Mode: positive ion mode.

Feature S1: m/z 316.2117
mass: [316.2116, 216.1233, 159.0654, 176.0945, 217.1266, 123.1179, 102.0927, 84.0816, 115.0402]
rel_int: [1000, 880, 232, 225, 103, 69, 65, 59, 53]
ann: ["C16H30NO5+ precursor", "C10H18NO4+ (C6H12O lost)", "C7H11O4+ (C9H19NO lost)", null, null, "C9H15+ (C7H15NO5 lost)", null, "C5H10N+", null]
Annotation: Ion formula probably C16H30NO5+. A better scan would help confirm this. (p = 0.72). RT 83 s.

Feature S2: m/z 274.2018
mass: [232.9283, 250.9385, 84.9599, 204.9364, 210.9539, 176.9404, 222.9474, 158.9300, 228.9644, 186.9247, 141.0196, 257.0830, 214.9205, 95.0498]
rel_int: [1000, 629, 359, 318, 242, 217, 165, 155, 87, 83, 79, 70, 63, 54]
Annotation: Reads as inorganic or metal-containing ion. (p = 0.80). RT 103 s.

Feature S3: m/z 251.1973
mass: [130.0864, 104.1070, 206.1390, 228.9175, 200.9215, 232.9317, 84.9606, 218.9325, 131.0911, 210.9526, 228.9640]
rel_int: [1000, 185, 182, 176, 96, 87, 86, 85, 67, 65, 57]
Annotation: Mass differences fit C2H7N to 206.1390. By mass alone: 104.1070 C5H14NO+. Often a marker: 104.1070 (choline); isomers are possible. Tentative formulas, best first: C11H27N2O4+, score 0.11. RT 92 s.

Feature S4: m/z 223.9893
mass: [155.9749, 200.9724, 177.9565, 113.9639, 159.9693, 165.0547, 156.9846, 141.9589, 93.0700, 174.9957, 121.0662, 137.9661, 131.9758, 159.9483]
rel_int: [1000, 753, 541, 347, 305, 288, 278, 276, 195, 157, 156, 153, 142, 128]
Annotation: Reads as inorganic or metal-containing ion. (p = 0.80). RT 34 s.

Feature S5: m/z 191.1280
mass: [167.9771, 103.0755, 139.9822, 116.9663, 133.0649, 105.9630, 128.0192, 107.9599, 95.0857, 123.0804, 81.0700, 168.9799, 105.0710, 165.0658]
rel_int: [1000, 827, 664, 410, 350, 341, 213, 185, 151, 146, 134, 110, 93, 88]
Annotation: Ion formula probably C9H19O4+. This spectrum alone may not be enough to confirm it. Much of the strong signal is not assigned to this ion. RT 117 s.

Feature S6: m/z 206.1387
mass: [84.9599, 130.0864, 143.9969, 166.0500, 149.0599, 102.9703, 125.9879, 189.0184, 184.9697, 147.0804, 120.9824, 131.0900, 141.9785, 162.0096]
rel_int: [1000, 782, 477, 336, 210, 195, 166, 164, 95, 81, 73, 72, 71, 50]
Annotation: Ion formula probably C9H20NO4+. This spectrum alone may not be enough to confirm it. Much of the strong signal is not assigned to this ion. RT 92 s.

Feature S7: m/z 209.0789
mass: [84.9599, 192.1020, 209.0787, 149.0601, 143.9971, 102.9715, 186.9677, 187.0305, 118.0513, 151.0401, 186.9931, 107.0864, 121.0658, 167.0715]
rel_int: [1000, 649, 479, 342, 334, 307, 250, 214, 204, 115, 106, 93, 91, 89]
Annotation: By mass alone: 107.0864 C8H11+. RT 47 s.

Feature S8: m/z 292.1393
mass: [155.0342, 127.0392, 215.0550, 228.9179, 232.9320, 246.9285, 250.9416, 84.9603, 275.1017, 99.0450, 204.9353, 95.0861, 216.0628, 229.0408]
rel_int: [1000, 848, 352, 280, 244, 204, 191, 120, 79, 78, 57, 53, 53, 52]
ann: ["C7H7O4+ (C5H15NO3 lost)", "C6H7O3+ (C6H15NO4 lost)", "C9H11O6+ (C3H11NO lost)", null, null, null, null, null, null, "C5H7O2+ (C7H15NO5 lost)", null, "C7H11+ (C5H11NO7 lost)", null, null]
Annotation: Likely formula C12H18O7 ([M+NH4]+, ion C12H22NO7+). A better scan would help confirm this. (p = 0.89). RT 83 s.

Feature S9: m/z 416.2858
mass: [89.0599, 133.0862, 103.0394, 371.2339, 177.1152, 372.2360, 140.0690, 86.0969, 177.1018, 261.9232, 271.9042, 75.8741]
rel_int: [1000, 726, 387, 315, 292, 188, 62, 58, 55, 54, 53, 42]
ann: ["C4H9O2+", "C6H13O3+", "C4H7O3+", null, "C11H15NO+•", null, null, null, null, null, null, null]
Annotation: Ion formula probably C18H42NO9+. Likely class: Organooxygen compounds. (p = 0.84). RT 119 s.

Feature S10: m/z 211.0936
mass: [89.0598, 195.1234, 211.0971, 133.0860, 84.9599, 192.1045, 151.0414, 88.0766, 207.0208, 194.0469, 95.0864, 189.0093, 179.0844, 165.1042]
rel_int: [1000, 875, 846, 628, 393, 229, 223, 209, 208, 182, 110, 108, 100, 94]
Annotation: By mass alone: 133.0860 C6H13O3+, 95.0864 C7H11+, 89.0598 C4H9O2+. Often a marker: 133.0860 (polyethylene glycol unit), 89.0598 (polyethylene glycol unit); isomers are possible. RT 34 s.

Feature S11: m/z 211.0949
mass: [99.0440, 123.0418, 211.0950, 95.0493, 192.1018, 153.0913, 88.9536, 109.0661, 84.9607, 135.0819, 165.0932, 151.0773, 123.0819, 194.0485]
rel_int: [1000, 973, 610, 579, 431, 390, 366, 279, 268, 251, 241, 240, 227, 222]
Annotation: Ion formula probably C9H16NaO4+. A better scan would help confirm this. RT 111 s.

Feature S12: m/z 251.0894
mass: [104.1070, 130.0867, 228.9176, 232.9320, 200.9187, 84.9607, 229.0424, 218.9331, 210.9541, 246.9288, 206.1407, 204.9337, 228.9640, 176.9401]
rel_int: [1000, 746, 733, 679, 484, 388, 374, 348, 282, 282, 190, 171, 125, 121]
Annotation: Ion formula probably C11H16NaO5+. Another ion of the same compound would help confirm this. Much of the strong signal is not assigned to this ion. RT 82 s.

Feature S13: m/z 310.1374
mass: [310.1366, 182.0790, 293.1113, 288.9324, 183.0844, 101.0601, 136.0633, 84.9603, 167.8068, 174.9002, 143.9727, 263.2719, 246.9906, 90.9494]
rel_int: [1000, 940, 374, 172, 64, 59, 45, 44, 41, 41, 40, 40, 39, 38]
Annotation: Mass differences fit NH3 to 293.1113. By mass alone: 101.0601 C5H9O2+. Tentative formulas, best first: C12H21N3NaO5+, score 0.41. RT 34 s.

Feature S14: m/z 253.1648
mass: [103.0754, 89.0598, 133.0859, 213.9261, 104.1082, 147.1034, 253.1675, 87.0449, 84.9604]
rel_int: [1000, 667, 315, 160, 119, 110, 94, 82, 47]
ann: ["C5H11O2+ (C6H14O4 lost)", "C4H9O2+ (C7H16O4 lost)", "C6H13O3+ (C5H12O3 lost)", null, null, null, "C11H25O6+ precursor", "C4H7O2+ (C7H18O4 lost)", null]
Annotation: Likely formula C11H24O6 ([M+H]+, ion C11H25O6+). A better scan would help confirm this. (p = 0.93). RT 104 s.
Chance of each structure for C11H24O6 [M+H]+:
- 0.30 2,5,8,11,14-Pentaoxahexadecan-16-ol, COCCOCCOCCOCCOCCO
- 0.70 none of these

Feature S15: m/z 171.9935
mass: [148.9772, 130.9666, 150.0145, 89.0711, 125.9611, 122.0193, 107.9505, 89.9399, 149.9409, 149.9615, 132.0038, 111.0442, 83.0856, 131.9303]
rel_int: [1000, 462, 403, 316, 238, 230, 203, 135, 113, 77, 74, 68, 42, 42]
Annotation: Reads as inorganic or metal-containing ion. (p = 0.80). RT 32 s.

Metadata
Sample origin: Zea mays with Bacillus subtilis
Mass spectrometer: Q-Exactive
Study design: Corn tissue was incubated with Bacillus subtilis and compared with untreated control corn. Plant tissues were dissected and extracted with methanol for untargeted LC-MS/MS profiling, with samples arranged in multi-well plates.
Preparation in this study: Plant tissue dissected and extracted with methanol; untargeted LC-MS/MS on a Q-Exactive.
Extract: methanol
Treatment: Bacillus subtilis inoculation
Material: corn plant tissue
Dataset: Corn-Bacillus Interaction V
Accession: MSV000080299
